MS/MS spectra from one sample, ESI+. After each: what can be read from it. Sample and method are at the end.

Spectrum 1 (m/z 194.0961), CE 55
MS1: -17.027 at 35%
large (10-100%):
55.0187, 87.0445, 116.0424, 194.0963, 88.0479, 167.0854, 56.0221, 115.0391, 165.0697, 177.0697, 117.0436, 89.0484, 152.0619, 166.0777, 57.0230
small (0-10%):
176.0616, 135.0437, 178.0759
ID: Ion formula C14H12N+; adduct and structure open. Much of the strong signal is not assigned to this ion. tR 8.6 min.

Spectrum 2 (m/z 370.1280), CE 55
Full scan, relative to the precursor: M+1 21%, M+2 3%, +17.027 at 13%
large (10-100%):
179.0853 [C14H11+], 178.0775 [C14H10+•], 115.0391 [C5H7O3+], 87.0446 [C4H7O2+], 55.0187 [C3H3O+]
small (0-10%):
180.0886
ID: Ion formula probably C20H20NO6+. Class: Fluorenes. Another ion of the same compound would help confirm this. Estimated probability 0.89. tR 8.7 min.

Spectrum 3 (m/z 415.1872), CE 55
large (10-100%):
119.0856 [C9H11+], 91.0546 [C7H7+]
small (0-10%):
120.0889
ID: Ion formula probably C22H27N2O6+. A better scan would help confirm this. Estimated probability 0.73. The spectrum may be mixed. tR 8.9 min.

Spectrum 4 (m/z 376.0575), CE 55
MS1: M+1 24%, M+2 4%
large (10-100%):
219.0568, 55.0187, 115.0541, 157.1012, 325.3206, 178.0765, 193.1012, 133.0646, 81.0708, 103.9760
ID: Small ions: 157.1012 C12H13+, 115.0541 C9H7+. tR 9.1 min.

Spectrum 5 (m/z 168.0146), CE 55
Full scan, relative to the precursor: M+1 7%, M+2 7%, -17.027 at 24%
large (10-100%):
78.9677 [CH3S2+], 74.0066 [C2H4NS+], 120.0114 [C3H6NO2S+]
small (0-10%):
79.9711
ID: [M+H]+ of C4H9NO2S2, probably S-Methylthiocysteine, CSSCC(N)C(=O)O. Class: Carboxylic acids and derivatives. Estimated probability 0.73. tR 9.2 min.
Possible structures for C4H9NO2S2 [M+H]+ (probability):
- 73% S-Methylthiocysteine, CSSCC(N)C(=O)O
- 27% other

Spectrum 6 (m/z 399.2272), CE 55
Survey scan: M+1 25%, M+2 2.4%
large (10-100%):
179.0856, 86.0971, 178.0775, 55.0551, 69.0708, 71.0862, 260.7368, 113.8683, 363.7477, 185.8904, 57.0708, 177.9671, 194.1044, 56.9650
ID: Ranked ion formulas (unconfirmed): C23H31N2O4+ 0.09. Small ions: 86.0971 C5H12N+. tR 9.5 min.

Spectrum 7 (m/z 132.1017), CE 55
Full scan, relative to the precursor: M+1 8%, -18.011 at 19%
large (10-100%):
86.0970 [C5H12N+], 89.1158, 88.1126 [C5H14N+]
small (0-10%):
87.1003
ID: C6H14NO2+; most likely C6H13NO2 as [M+H]+. No structure assigned. Estimated probability 0.85. tR 9.5 min.
Possible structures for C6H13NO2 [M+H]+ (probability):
- 27% Leucine, CC(C)CC(N)C(=O)O
- 6% Norleucine, CCCCC(N)C(=O)O
- 67% other

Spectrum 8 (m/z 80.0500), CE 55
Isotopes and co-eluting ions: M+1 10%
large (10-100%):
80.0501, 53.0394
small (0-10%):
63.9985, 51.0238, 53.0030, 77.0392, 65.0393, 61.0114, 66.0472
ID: Neutral losses: HCN to 53.0394. tR 9.8 min.

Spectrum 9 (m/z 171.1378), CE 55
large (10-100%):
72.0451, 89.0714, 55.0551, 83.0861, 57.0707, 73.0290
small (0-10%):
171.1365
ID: C10H19O2+; most likely C10H18O2 as [M+H]+. No structure assigned. Much of the strong signal is not assigned to this ion. The spectrum may be mixed. tR 9.9 min.

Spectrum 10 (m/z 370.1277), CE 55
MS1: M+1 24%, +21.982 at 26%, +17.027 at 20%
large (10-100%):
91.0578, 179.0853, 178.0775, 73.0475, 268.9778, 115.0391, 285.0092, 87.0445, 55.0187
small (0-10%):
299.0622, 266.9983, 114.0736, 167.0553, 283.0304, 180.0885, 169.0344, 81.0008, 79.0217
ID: Small ions: 115.0391 C5H7O3+, 87.0445 C4H7O2+. tR 10.2 min.

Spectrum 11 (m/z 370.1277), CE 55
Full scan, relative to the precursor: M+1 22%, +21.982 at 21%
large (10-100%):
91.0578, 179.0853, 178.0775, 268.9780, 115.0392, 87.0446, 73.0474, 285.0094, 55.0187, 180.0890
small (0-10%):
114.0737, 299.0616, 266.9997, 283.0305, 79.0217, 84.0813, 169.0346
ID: Small ions: 115.0392 C5H7O3+, 87.0446 C4H7O2+. tR 10.7 min.

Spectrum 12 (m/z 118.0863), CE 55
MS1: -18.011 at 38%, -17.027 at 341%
large (10-100%):
118.0863 [precursor], 72.0451 [C3H6NO+], 90.0554 [C3H8NO2+], 91.0546, 59.0738, 58.0660 [C3H8N+], 95.0495, 53.0394 [C4H5+], 95.0338
small (0-10%):
100.0760 [C5H10NO+], 62.0245 [CH4NO2+], 74.0971 [C4H12N+], 94.0361, 76.9336, 105.0449, 93.0369, 59.0500 [C3H7O+], 109.0648, 94.9435
ID: Ion formula probably C5H12NO2+. Estimated probability 0.69. tR 10.8 min.

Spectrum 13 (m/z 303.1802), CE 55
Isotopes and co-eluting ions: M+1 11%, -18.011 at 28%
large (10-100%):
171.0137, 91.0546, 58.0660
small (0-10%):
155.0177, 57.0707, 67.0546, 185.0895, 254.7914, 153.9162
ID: Small ions: 91.0546 C7H7+, 67.0546 C5H7+. tR 11.2 min.

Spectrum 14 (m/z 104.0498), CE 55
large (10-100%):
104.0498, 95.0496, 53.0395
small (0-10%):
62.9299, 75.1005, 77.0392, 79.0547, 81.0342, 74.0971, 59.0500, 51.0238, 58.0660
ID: Ion formula C7H6N+; adduct and structure open. tR 11.3 min.

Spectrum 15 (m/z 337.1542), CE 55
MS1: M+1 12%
large (10-100%):
179.0854 [C14H11+], 178.0776 [C14H10+•], 55.0551 [C4H7+]
small (0-10%):
180.0887, 98.0604 [C5H8NO+], 72.0814 [C4H10N+]
ID: Ion formula probably C20H21N2O3+. Estimated probability 0.51. tR 11.4 min.
Possible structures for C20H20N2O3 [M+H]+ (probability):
- 7% 9H-fluoren-9-ylmethyl N-(4-isocyanatobutyl)carbamate, O=C=NCCCCNC(=O)OCC1c2ccccc2-c2ccccc21
- 3% CC(C)C(N=C=O)NC(=O)OCC1c2ccccc2-c2ccccc21
- 90% other

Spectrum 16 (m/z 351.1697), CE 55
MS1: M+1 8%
large (10-100%):
179.0853 [C14H11+], 178.0775 [C14H10+•], 69.0706 [C5H9+], 180.0887
ID: Ion formula probably C21H23N2O3+. Estimated probability 0.58. tR 11.7 min.

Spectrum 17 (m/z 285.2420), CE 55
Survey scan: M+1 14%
large (10-100%):
57.0707 [C4H9+], 71.0862 [C5H11+], 57.0344 [C3H5O+], 95.0859 [C7H11+], 69.0706 [C5H9+], 67.0549 [C5H7+], 81.0706 [C6H9+], 55.0551 [C4H7+], 85.1017 [C6H13+]
small (0-10%):
53.0031 [C3HO+], 60.0817, 109.1013 [C8H13+]
ID: Tentatively the lipid MG 14:0 (C17H34O4, [M+H-H2O]+). Estimated probability 0.65. tR 11.8 min.

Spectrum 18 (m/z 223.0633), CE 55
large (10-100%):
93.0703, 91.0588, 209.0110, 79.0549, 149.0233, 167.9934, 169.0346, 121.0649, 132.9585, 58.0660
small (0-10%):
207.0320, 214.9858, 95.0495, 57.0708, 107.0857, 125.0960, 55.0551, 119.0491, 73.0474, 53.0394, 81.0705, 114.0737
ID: Small ions: 125.0960 C8H13O+, 121.0649 C8H9O+, 119.0491 C8H7O+, 107.0857 C8H11+, 95.0495 C6H7O+, 93.0703 C7H9+, 81.0705 C6H9+. tR 11.9 min.

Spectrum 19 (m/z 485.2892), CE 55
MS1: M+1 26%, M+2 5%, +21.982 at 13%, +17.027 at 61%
large (10-100%):
91.0547 [C7H7+ benzyl/tropylium], 133.1011 [C10H13+], 105.0702 [C8H9+]
small (0-10%):
104.0624, 134.1045
ID: [M+H]+ of C29H40O6, probably CCCc1ccc(C2OC(C(O)CO)C3OC(c4ccc(CCC)cc4)OC(CCC)C3O2)cc1. Estimated probability 0.86. tR 12.1 min.
Possible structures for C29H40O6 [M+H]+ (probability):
- 86% CCCc1ccc(C2OC(C(O)CO)C3OC(c4ccc(CCC)cc4)OC(CCC)C3O2)cc1
- 14% other

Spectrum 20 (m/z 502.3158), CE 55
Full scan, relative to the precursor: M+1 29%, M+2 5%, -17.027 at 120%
large (10-100%):
91.0547 [C7H7+], 133.1011 [C10H13+], 57.0707 [C4H9+], 149.0961 [C10H13O+], 81.0705 [C6H9+], 79.0548 [C6H7+], 105.0703 [C8H9+], 85.0653 [C5H9O+], 57.0343 [C3H5O+], 127.0752 [C7H11O2+], 111.0808 [C7H11O+], 69.0707 [C5H9+], 55.0551 [C4H7+], 85.0290 [C4H5O2+], 69.0343 [C4H5O+], 67.0549 [C5H7+]
small (0-10%):
93.0703 [C7H9+], 71.0499 [C4H7O+], 134.1045, 83.0497 [C5H7O+], 109.0651 [C7H9O+], 73.0291 [C3H5O2+]
ID: [M+NH4]+ of C29H40O6; best candidate, uncertain: CCCc1ccc(C2OC(C(O)CO)C3OC(c4ccc(CCC)cc4)OC(CCC)C3O2)cc1. Estimated probability 0.68. tR 12.1 min.
Possible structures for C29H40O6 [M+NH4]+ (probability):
- 68% CCCc1ccc(C2OC(C(O)CO)C3OC(c4ccc(CCC)cc4)OC(CCC)C3O2)cc1
- 32% other

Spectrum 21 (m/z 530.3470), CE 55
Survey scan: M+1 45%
large (10-100%):
133.1011 [C10H13+], 91.0547 [C7H7+], 57.0707 [C4H9+], 105.0008, 149.0961 [C10H13O+], 85.0653 [C5H9O+], 81.0705 [C6H9+], 127.0753 [C7H11O2+], 55.0552 [C4H7+], 73.0290 [C3H5O2+], 79.0547 [C6H7+], 105.0701 [C8H9+], 69.0706 [C5H9+], 111.0805 [C7H11O+], 57.0343 [C3H5O+]
small (0-10%):
69.0342 [C4H5O+], 55.0187 [C3H3O+], 93.0704 [C7H9+], 85.0289 [C4H5O2+], 67.0550 [C5H7+], 83.0498 [C5H7O+], 71.0499 [C4H7O+]
ID: C31H48NO6+; most likely C31H44O6 as [M+NH4]+. No structure assigned. Class: Benzene and substituted derivatives. Estimated probability 0.85. tR 12.1 min.

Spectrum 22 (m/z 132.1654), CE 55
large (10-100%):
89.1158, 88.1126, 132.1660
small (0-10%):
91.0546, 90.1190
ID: Unassigned. tR 12.2 min.

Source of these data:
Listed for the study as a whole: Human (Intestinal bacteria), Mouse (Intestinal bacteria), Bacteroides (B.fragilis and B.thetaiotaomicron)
Mass spectrometer: Thermo Q-Exactive HF
Method: Fmoc-derivatization-LC-HRMS
Material: microbial cells
Time: 24 h
Treatment: 13C-labelled inulin tracer
This injection: sample source: Human feces
Data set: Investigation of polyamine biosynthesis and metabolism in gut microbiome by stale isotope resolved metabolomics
